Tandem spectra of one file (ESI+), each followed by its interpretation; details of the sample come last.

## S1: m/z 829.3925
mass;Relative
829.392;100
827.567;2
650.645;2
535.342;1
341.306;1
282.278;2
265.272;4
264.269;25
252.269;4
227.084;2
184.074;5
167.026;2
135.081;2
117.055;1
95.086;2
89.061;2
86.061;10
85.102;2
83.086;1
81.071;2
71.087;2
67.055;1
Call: By mass alone: 135.081 C9H11O+, 117.055 C5H9O3+, 95.086 C7H11+, 89.061 C4H9O2+, 86.061 C4H8NO+, 85.102 C6H13+, 81.071 C6H9+, 71.087 C5H11+. Eluted at 15.4 min.

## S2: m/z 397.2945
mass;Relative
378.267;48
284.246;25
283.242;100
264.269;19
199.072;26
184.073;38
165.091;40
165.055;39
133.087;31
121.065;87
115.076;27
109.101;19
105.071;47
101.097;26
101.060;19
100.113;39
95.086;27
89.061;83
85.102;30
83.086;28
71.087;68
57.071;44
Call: By mass alone: 133.087 C6H13O3+, 121.065 C8H9O+, 115.076 C6H11O2+, 109.101 C8H13+, 105.071 C8H9+, 101.097 C6H13O+, 101.060 C5H9O2+, 100.113 C6H14N+, 95.086 C7H11+, 89.061 C4H9O2+, 83.086 C6H11+. Often a marker: 133.087 (polyethylene glycol unit), 89.061 (polyethylene glycol unit); isomers are possible. Eluted at 15.4 min.

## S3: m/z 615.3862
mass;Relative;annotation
615.388;97;C34H56NaO8+ precursor
528.336;11;
527.334;42;C30H48NaO6+ loss of C4H8O2
468.317;6;
467.313;17;C28H44NaO4+
397.271;8;C24H38NaO3+
242.108;12;
241.105;100;C10H18NaO5+
133.087;2;
121.065;5;C8H9O+
115.076;4;
109.102;2;
105.071;9;C8H9+
101.060;2;
100.113;9;
89.061;15;
87.045;31;C4H7O2+
85.102;2;
73.066;2;
71.087;7;C5H11+
59.050;9;
57.071;5;
Call: Tentative composition C34H56NaO8+. Confidence 0.65. Eluted at 15.4 min.

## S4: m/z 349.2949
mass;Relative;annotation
227.200;5;
195.123;7;C8H19O5+
177.113;4;
151.096;3;
133.086;26;
115.076;6;C6H11O2+
109.102;3;
107.071;8;C4H11O3+
105.071;7;C8H9+
99.118;3;
97.102;3;
95.086;3;
90.064;4;
89.061;100;
87.045;2;
85.102;21;C6H13+
83.086;3;
81.071;3;
73.066;4;C4H9O+
71.087;22;C5H11+
69.071;3;
57.071;26;C4H9+
Call: [M+H]+ of C19H40O5; probably 2-[2-[2-(2-undecoxyethoxy)ethoxy]ethoxy]ethanol, CCCCCCCCCCCOCCOCCOCCOCCO or a near isomer. Likely class: Organooxygen compounds. Confidence 0.71. Eluted at 15.4 min.
Ranked candidates for C19H40O5 [M+H]+: 2-[2-[2-(2-undecoxyethoxy)ethoxy]ethoxy]ethanol, CCCCCCCCCCCOCCOCCOCCOCCO 0.71; not listed 0.29

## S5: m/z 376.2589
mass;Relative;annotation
376.259;100;C21H34N3O3+ precursor
358.247;2;
317.212;1;C20H29O3+ loss of CH5N3
303.190;1;
302.187;4;C17H24N3O2+ loss of C4H10O
300.204;1;
299.201;6;C20H27O2+ loss of CH7N3O
293.185;4;
292.203;2;C16H26N3O2+ loss of C5H8O
287.199;3;C17H25N3O+•
272.209;2;
271.206;10;C19H27O+
253.195;4;C19H25+
209.130;1;C11H17N2O2+
111.006;1;C3HN3O2+•
109.102;2;C8H13+
101.061;1;C5H9O2+
100.113;1;C6H14N+
95.087;1;C7H11+
89.061;1;
83.086;1;C6H11+
69.071;2;C5H9+
Call: Tentative composition C21H34N3O3+. This scan alone may not settle the call. Confidence 0.83. Eluted at 15.4 min.

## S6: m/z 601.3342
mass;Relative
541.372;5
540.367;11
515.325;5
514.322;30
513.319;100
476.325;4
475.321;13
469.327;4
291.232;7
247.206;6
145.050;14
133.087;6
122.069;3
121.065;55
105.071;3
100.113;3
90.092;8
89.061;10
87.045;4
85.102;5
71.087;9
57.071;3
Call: By mass alone: 133.087 C6H13O3+, 121.065 C8H9O+, 90.092 C4H12NO+, 89.061 C4H9O2+, 85.102 C6H13+. Eluted at 15.4 min.

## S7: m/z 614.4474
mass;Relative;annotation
527.338;4;
526.352;4;
469.329;5;
467.314;2;
397.273;2;
241.105;4;
239.053;10;
177.113;2;
133.086;6;C6H13O3+
131.071;4;
117.092;3;
105.071;2;
100.113;4;
89.061;24;C4H9O2+
88.048;5;
87.045;100;C4H7O2+
85.102;12;C6H13+
83.086;3;
73.066;5;C4H9O+
71.087;13;C5H11+
59.050;5;
57.071;8;
Call: [M+NH4]+ of C30H60O11; a weak lead is CCCCCCCCCCOCCOCCOCCOCCOCCOCCOCCOCCOCCOC(C)=O or something close to it. Confidence 0.52. Eluted at 15.5 min.
Ranked candidates for C30H60O11 [M+NH4]+: CCCCCCCCCCOCCOCCOCCOCCOCCOCCOCCOCCOCCOC(C)=O 0.52; CCCCCCCCCCOCCOCCOCCOCCOCCOCCOCCOCCOCCC(=O)OC 0.04; not listed 0.44

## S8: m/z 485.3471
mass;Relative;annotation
425.302;7;
397.270;13;
339.159;6;
291.232;14;C19H31O2+
271.206;7;
248.210;5;
247.206;22;C17H27O+
241.122;6;C16H17O2+
213.128;6;C15H17O+
169.023;8;
165.091;20;C10H13O2+
147.081;9;C10H11O+
133.086;41;
121.065;42;C8H9O+
100.113;15;
90.064;6;
89.061;100;
87.045;13;C4H7O2+
85.102;29;C6H13+
73.029;6;C3H5O2+
71.087;45;C5H11+
57.071;18;C4H9+
Call: [M+H]+ of C27H48O7; a weak lead is CCCCCCCCCc1ccc(OCCOCCOCCOCCOCCOCCO)cc1 or something close to it. Confidence 0.52. Eluted at 15.5 min.
Ranked candidates for C27H48O7 [M+H]+: CCCCCCCCCc1ccc(OCCOCCOCCOCCOCCOCCO)cc1 0.37; CCCCCCCCCc1ccccc1OCCOCCOCCOCCOCCOCCO 0.05; CCCCCCC(C)(C)c1ccc(OCCOCCOCCOCCOCCOCCO)cc1 0.04; not listed 0.54

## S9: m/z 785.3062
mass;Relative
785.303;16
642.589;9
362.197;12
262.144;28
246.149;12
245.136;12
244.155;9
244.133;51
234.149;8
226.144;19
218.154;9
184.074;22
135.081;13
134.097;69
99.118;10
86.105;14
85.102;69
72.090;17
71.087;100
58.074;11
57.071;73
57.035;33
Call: By mass alone: 135.081 C9H11O+, 134.097 C9H12N+, 99.118 C7H15+, 85.102 C6H13+. Eluted at 15.3 min.

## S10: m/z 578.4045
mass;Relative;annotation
500.374;18;C31H50NO4+ loss of C2H6O3
397.293;13;
396.290;60;C23H40O5+•
368.295;25;C25H38NO+
340.272;12;
339.269;43;C24H35O+
322.262;12;
321.258;38;
295.242;19;C22H31+
173.096;16;C12H13O+
162.113;48;C7H16NO3+
135.081;28;C9H11O+
133.086;12;
114.055;16;C5H8NO2+
100.113;100;C6H14N+
95.086;12;C7H11+
89.061;21;
87.081;22;C5H11O+
87.045;16;C4H7O2+
83.086;12;C6H11+
71.087;21;C5H11+
59.050;13;C3H7O+
Call: Tentative composition C33H56NO7+. This ion alone may not settle the call. Confidence 0.57. Eluted at 15.3 min.

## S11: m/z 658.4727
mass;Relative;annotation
209.118;4;
205.195;14;C15H25+
149.133;5;C11H17+
135.117;3;
133.086;7;C6H13O3+
131.071;3;
123.118;4;C9H15+
121.102;3;
117.092;5;C6H13O2+
117.055;3;
109.102;7;C8H13+
100.113;5;
95.086;5;C7H11+
89.061;24;C4H9O2+
88.048;3;
87.045;100;C4H7O2+
85.102;14;C6H13+
83.086;3;
73.066;6;C4H9O+
71.087;15;C5H11+
59.050;4;
57.071;11;C4H9+
Call: Likely formula C32H64O12 ([M+NH4]+, ion C32H68NO12+). Confidence 0.77. Eluted at 15.3 min.
Ranked candidates for C32H64O12 [M+NH4]+: CCCCCCCCCCOCCOCCOCCOCCOCCOCCOCCOCCOCCOCCOC(C)=O 0.14; CCCCCCCCCCOCCOCCOCCOCCOCCOCCOCCOCCOCCOCCC(=O)OC 0.08; not listed 0.78

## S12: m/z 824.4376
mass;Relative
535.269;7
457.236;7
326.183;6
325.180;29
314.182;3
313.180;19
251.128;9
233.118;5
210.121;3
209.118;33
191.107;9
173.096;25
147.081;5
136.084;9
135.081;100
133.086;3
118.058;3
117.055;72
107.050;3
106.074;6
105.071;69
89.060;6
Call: By mass alone: 135.081 C9H11O+, 117.055 C5H9O3+, 105.071 C8H9+, 89.060 C4H9O2+. Eluted at 15.4 min.

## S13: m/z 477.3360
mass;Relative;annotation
377.263;3;
376.259;5;
353.248;2;
335.237;1;
307.243;1;
305.249;1;
177.113;2;
133.086;8;
122.069;8;
121.065;100;C8H9O+
109.102;1;
105.071;6;C8H9+
101.061;3;
100.113;10;
95.086;1;
93.071;2;
89.061;18;
87.045;4;
83.086;2;
71.086;2;
69.071;1;
57.071;2;
Call: Tentative composition C32H45O3+. Confidence 0.51. Eluted at 15.4 min.

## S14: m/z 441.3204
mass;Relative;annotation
291.232;12;C19H31O2+
247.206;18;C17H27O+
244.194;9;
209.117;8;C12H17O3+
177.113;7;
165.091;42;C10H13O2+
147.080;9;C10H11O+
133.086;40;
122.068;8;
121.065;75;C8H9O+
119.086;21;C9H11+
107.050;9;C7H7O+
101.061;9;C5H9O2+
100.113;13;
95.086;8;C7H11+
89.061;100;
87.045;38;C4H7O2+
85.102;31;C6H13+
71.087;53;C5H11+
69.071;12;C5H9+
59.050;13;C3H7O+
57.071;19;
Call: [M+H]+ of C25H44O6; a weak lead is CCCCCCCCCc1ccc(OCCOCCOCCOCCOCCO)cc1 or something close to it. Likely class: Phenol ethers. Confidence 0.52. Eluted at 15.5 min.
Ranked candidates for C25H44O6 [M+H]+: CCCCCCCCCc1ccc(OCCOCCOCCOCCOCCO)cc1 0.41; not listed 0.59

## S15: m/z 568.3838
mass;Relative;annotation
474.329;12;
473.326;33;C29H45O5+ loss of C2H9NO3
455.314;13;
427.321;7;C28H43O3+
340.272;12;
339.268;39;
337.252;4;
322.262;7;
321.258;29;
311.314;8;
310.307;5;
283.283;7;
282.277;6;
229.159;5;C16H21O+
118.058;5;
117.055;100;C5H9O3+
89.061;11;
87.045;18;C4H7O2+
85.102;8;C6H13+
73.066;7;C4H9O+
71.087;10;C5H11+
57.071;6;
Call: Likely formula C31H50O8 ([M+NH4]+, ion C31H54NO8+). Confidence 0.82. Eluted at 15.4 min.

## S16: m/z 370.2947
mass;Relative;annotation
327.079;23;
325.071;30;
227.128;66;C12H19O4+
205.195;45;C15H25+
165.091;82;C10H13O2+
163.148;46;C12H19+
149.133;81;C11H17+
135.117;59;C10H15+
133.086;43;
123.117;86;C9H15+
121.102;42;C9H13+
121.065;85;C8H9O+
109.102;73;C8H13+
107.086;42;C8H11+
95.086;100;C7H11+
93.071;25;C7H9+
89.061;74;
85.102;37;C6H13+
81.071;69;C6H9+
71.087;66;C5H11+
69.071;19;C5H9+
57.071;17;
Call: Likely formula C21H36O4 ([M+NH4]+, ion C21H40NO4+). Confidence 0.89. Eluted at 15.4 min.

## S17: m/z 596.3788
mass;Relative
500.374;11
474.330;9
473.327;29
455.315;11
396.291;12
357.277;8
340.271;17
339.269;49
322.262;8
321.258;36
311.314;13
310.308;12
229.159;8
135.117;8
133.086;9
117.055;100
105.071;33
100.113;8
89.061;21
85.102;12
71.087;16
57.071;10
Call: By mass alone: 135.117 C10H15+, 133.086 C6H13O3+, 117.055 C5H9O3+, 105.071 C8H9+, 100.113 C6H14N+, 89.061 C4H9O2+, 85.102 C6H13+, 71.087 C5H11+. Often a marker: 89.061 (polyethylene glycol unit); isomers are possible. Eluted at 15.4 min.

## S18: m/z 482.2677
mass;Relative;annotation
411.326;19;
369.317;14;
368.303;20;
367.300;36;
358.281;10;
357.279;15;C24H37O2+
351.305;27;
350.292;12;
349.289;14;
229.080;12;
227.083;54;C12H16ClO2+
185.037;51;C9H10ClO2+
173.096;12;C12H13O+
169.023;21;
168.029;10;
167.026;100;C9H8ClO+
161.096;9;C11H13O+
113.096;10;C7H13O+
101.097;12;C6H13O+
89.061;13;
71.087;16;C5H11+
69.071;29;C5H9+
Call: Likely formula C26H37ClO5 ([M+NH4]+, ion C26H41ClNO5+). Confidence 0.86. Eluted at 15.3 min.

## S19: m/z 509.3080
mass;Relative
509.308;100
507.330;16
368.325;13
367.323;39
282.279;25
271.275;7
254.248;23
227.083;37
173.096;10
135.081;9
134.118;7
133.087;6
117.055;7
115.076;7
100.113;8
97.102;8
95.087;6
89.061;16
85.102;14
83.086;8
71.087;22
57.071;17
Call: By mass alone: 135.081 C9H11O+, 134.118 C6H16NO2+, 133.087 C6H13O3+, 117.055 C5H9O3+, 115.076 C6H11O2+, 100.113 C6H14N+, 97.102 C7H13+, 95.087 C7H11+, 89.061 C4H9O2+, 85.102 C6H13+, 83.086 C6H11+. Often a marker: 133.087 (polyethylene glycol unit), 89.061 (polyethylene glycol unit); isomers are possible. Eluted at 15.4 min.

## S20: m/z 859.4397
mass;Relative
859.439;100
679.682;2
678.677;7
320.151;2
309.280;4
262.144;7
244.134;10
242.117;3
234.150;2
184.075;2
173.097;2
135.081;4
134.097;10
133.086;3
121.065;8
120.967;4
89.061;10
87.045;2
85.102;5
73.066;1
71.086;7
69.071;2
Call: By mass alone: 135.081 C9H11O+, 134.097 C9H12N+, 133.086 C6H13O3+, 121.065 C8H9O+, 89.061 C4H9O2+, 87.045 C4H7O2+, 85.102 C6H13+, 71.086 C5H11+. Often a marker: 133.086 (polyethylene glycol unit), 89.061 (polyethylene glycol unit); isomers are possible. Eluted at 15.4 min.

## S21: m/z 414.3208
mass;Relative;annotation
291.232;10;
272.158;10;
271.154;59;C14H23O5+
247.206;12;
227.127;5;C12H19O4+
209.118;18;C12H17O3+
183.102;6;C10H15O3+
177.113;11;
166.095;7;
165.091;68;C10H13O2+
147.081;8;C10H11O+
134.090;5;
133.086;50;
122.068;6;
121.065;68;C8H9O+
100.113;6;
89.061;100;
87.045;6;C4H7O2+
85.102;56;C6H13+
73.029;11;C3H5O2+
71.087;87;C5H11+
57.071;25;C4H9+
Call: [M+NH4]+ of C23H40O5; a weak lead is nonoxynol 4, CCCCCCCCCc1ccc(OCCOCCOCCOCCO)cc1 or something close to it. Confidence 0.51. Eluted at 15.5 min.
Ranked candidates for C23H40O5 [M+NH4]+: CCCCCCC(C)(C)c1ccc(OCCOCCOCCOCCO)cc1 0.30; nonoxynol 4, CCCCCCCCCc1ccc(OCCOCCOCCOCCO)cc1 0.15; not listed 0.55

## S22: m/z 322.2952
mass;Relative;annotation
305.271;2;
155.179;2;
152.100;3;
151.097;45;C6H15O4+
143.071;6;
134.090;2;
133.086;21;
115.076;2;
107.071;6;C4H11O3+
105.071;3;
101.061;2;
99.118;4;
97.102;3;
90.064;4;
89.061;100;
87.045;6;C4H7O2+
85.102;21;C6H13+
83.086;2;
73.066;3;
71.087;20;C5H11+
57.071;20;C4H9+
Call: [M+NH4]+ of C17H36O4; probably 2-[2-(2-undecoxyethoxy)ethoxy]ethanol, CCCCCCCCCCCOCCOCCOCCO or a near isomer. Likely class: Organooxygen compounds. Confidence 0.72. Eluted at 15.5 min.
Ranked candidates for C17H36O4 [M+NH4]+: 2-[2-(2-undecoxyethoxy)ethoxy]ethanol, CCCCCCCCCCCOCCOCCOCCO 0.72; not listed 0.28

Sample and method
Species: Fusarium fujikuroi
Acquired on: Q Exactive
Sample metadata: medium: low-nitrogen ICI medium (6 mM NH4NO3); treatment: conditioned medium of R. solanacearum GMI1000 (ralsolamycin producer); material: culture extract
Study: Fusarium
